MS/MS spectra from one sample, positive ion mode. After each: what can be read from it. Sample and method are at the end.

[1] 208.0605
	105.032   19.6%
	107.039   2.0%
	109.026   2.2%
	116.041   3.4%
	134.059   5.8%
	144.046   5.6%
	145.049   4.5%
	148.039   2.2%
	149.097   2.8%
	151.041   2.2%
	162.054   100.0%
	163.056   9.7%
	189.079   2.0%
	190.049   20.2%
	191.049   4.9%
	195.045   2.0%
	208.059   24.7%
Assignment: C10H10NO4+; most likely C10H9NO4 as [M+H]+. No structure assigned. This scan alone may not settle the call. Confidence 0.88. It comes off at 86 s.
Peak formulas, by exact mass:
208.059 precursor
190.049 C10H8NO3+
162.054 C9H8NO2+
134.059 C8H8NO+

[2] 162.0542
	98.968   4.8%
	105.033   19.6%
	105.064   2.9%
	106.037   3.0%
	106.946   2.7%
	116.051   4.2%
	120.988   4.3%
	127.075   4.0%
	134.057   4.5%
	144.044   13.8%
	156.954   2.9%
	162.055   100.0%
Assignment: C9H8NO2+; most likely C9H7NO2 as [M+H]+. No structure assigned. This scan alone may not settle the call. Confidence 0.83. It comes off at 87 s.
Peak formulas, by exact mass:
162.055 precursor
144.044 C9H6NO+
105.033 C7H5O+

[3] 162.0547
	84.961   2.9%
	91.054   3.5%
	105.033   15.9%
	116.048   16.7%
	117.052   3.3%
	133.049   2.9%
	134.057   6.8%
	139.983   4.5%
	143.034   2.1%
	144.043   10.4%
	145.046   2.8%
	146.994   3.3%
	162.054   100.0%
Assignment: Best ion formula, uncertain: C9H8NO2+. This scan alone may not settle the call. It comes off at 88 s.

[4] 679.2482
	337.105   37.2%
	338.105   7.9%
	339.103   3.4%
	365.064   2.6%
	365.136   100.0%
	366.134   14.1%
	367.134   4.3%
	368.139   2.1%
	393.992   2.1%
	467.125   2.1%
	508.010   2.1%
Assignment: Best ion formula, uncertain: C35H35N8O5S+. This scan alone may not settle the call. Confidence 0.52. It comes off at 92 s.
Possible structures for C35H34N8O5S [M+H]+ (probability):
[C-]#[N+]C(=Cc1cc2c(s1)-c1ccc(N(C)CCOC(=O)NCc3ccc(COc4nc(N)nc5nc[nH]c45)cc3)cc1C2(C)C)C(=O)OC: 0.11
COC(=O)C(C#N)=Cc1cc2c(s1)-c1ccc(N(C)CCOC(=O)NCc3ccc(COc4nc(N)nc5nc[nH]c45)cc3)cc1C2(C)C: 0.06
something else: 0.83

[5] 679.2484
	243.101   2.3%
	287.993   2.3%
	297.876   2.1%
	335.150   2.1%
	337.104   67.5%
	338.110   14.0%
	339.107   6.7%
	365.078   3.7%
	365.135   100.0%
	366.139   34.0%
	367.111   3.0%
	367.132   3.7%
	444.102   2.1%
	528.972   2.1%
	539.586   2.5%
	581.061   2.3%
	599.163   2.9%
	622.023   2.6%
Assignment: Best ion formula, uncertain: C35H35N8O5S+. This scan alone may not settle the call. Confidence 0.61. It comes off at 106 s.
Possible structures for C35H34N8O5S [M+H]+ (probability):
[C-]#[N+]C(=Cc1cc2c(s1)-c1ccc(N(C)CCOC(=O)NCc3ccc(COc4nc(N)nc5nc[nH]c45)cc3)cc1C2(C)C)C(=O)OC: 0.13
COC(=O)C(C#N)=Cc1cc2c(s1)-c1ccc(N(C)CCOC(=O)NCc3ccc(COc4nc(N)nc5nc[nH]c45)cc3)cc1C2(C)C: 0.08
something else: 0.79

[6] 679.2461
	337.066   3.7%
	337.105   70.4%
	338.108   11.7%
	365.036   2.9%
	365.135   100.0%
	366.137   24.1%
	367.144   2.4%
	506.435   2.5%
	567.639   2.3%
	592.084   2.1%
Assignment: Best ion formula, uncertain: C35H35N8O5S+. This scan alone may not settle the call. Confidence 0.63. It comes off at 109 s.
Possible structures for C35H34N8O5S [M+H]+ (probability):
[C-]#[N+]C(=Cc1cc2c(s1)-c1ccc(N(C)CCOC(=O)NCc3ccc(COc4nc(N)nc5nc[nH]c45)cc3)cc1C2(C)C)C(=O)OC: 0.13
COC(=O)C(C#N)=Cc1cc2c(s1)-c1ccc(N(C)CCOC(=O)NCc3ccc(COc4nc(N)nc5nc[nH]c45)cc3)cc1C2(C)C: 0.08
something else: 0.79

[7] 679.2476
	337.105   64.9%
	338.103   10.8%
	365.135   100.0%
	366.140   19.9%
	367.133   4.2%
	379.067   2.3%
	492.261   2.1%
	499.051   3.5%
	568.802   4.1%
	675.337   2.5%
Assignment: Tentative formulas, best first: C33H40N2NaO12+ (score 0.09, explains 81%). It comes off at 111 s.

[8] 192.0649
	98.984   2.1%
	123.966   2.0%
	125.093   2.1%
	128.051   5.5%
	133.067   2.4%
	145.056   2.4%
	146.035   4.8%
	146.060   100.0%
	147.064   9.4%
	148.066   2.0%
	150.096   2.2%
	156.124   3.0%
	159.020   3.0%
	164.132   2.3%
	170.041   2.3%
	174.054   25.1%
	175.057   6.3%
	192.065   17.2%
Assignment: Tentatively (2-oxo-2,3-dihydro-1H-indol-3-yl)acetic acid, O=C(O)CC1C(O)=Nc2ccccc21 (C10H9NO3, [M+H]+). This scan alone may not settle the call. Confidence 0.55. It comes off at 126 s.
Possible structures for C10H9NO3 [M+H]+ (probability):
(2-oxo-2,3-dihydro-1H-indol-3-yl)acetic acid, O=C(O)CC1C(O)=Nc2ccccc21: 0.55
5-hydroxyindole-3-acetic acid, O=C(O)Cc1c[nH]c2ccc(O)cc12: 0.04
something else: 0.41
Peak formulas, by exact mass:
192.065 precursor
174.054 C10H8NO2+
146.060 C9H8NO+

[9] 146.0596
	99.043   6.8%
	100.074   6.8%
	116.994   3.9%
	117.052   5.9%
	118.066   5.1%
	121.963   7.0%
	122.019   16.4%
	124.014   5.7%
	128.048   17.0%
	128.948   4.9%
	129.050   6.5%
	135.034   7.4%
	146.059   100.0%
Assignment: Best ion formula, uncertain: C9H8NO+. May be an in-source fragment. It comes off at 126 s.

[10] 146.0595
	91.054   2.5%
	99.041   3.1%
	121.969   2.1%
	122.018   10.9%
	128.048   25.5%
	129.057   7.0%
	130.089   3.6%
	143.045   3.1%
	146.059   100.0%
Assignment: The ion is C9H8NO+. This scan alone may not settle the call. It comes off at 128 s.

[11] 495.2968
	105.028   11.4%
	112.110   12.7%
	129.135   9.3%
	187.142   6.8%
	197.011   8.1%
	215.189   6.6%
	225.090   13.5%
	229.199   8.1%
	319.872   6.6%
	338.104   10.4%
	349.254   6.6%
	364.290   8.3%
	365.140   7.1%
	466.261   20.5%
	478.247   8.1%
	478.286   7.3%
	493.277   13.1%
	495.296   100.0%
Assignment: The ion is C28H39N4O4+. This scan alone may not settle the call. It comes off at 136 s.

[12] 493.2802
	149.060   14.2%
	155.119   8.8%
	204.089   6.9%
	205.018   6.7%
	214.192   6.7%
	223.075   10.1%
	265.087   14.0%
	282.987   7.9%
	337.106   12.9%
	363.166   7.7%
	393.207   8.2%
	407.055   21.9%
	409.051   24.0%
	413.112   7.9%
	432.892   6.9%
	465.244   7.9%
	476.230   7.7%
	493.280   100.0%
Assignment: The ion is C28H37N4O4+. This scan alone may not settle the call. It comes off at 145 s.

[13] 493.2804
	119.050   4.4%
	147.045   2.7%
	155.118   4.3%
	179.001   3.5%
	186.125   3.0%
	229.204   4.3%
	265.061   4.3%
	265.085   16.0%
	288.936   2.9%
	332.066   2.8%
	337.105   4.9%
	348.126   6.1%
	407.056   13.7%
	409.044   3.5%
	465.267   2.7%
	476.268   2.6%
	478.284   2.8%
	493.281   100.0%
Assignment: The ion is C28H37N4O4+. This scan alone may not settle the call. It comes off at 147 s.

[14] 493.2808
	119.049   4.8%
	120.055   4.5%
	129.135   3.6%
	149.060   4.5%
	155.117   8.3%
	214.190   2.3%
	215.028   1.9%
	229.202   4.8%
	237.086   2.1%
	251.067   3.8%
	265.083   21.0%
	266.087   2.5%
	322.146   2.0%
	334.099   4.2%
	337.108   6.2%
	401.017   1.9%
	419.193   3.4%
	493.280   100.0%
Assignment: Tentatively O=C1C2c3cc(ccc3OC2c2ccc(O)cc2)C2CC(O)=NCCCN1CCCCNCCCN2 or a related isomer (C28H36N4O4, [M+H]+). This scan alone may not settle the call. Confidence 0.51. It comes off at 147 s.
Possible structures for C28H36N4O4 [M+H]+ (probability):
O=C1C2c3cc(ccc3OC2c2ccc(O)cc2)C2CC(O)=NCCCN1CCCCNCCCN2: 0.38
O=C1CC2NCCCNCCCCN(CCCN1)C(=O)C1c3c(cccc32)OC1c1ccc(O)cc1: 0.11
O=C1CC2NCCCNCCCCN(CCCN1)C(=O)C=Cc1ccc(O)c(c1)Oc1ccc2cc1: 0.05
something else: 0.46
Peak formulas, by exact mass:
493.280 precursor
322.146 C20H20NO3+
237.086 C11H13N2O4+
229.202 C11H25N4O+
214.190 C11H24N3O+
155.117 C8H15N2O+
149.060 C9H9O2+
120.055 C6H6N3+
119.049 C8H7O+

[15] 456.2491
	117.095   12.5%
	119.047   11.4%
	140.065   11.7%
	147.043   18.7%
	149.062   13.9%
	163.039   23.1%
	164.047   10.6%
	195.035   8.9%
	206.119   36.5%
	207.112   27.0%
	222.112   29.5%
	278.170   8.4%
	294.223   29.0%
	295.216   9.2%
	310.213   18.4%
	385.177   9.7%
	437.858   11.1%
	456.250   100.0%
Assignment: Best ion formula, uncertain: C25H34N3O5+. Confidence 0.88. It comes off at 148 s.
Peak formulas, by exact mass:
456.250 precursor
385.177 C21H25N2O5+
310.213 C16H28N3O3+
295.216 C20H27N2+
294.223 C21H28N+
278.170 C11H24N3O5+
222.112 C12H16NO3+
207.112 C11H15N2O2+
163.039 C9H7O3+

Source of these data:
Organism: Homo sapiens
Instrument: impact
Study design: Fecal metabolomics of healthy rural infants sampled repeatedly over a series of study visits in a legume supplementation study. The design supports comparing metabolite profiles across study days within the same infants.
Sample: clinical group: healthy; time: day 12; extract: ethanol-water (9:1); material: feces; method: C18 reverse phase, ESI positive, Maxis Impact HD
Study: Malawi Legume Study
Repository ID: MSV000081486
